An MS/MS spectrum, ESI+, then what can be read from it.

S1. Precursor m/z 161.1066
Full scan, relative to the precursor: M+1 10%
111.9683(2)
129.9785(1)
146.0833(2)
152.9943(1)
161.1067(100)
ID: Tentative composition C10H13N2+. A better scan would help confirm this. Elutes at 12.7 min. CE 30.

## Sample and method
Organism: Homo sapiens
Run details: method: positive mode, HSS T3 reversed phase; time: 72 h pyruvate deprivation; material: colorectal cancer cells; treatment: nicotinamide 10 mM for 6 h, then pyruvate deprivation; strain: RKO; sample source: cell
Dataset: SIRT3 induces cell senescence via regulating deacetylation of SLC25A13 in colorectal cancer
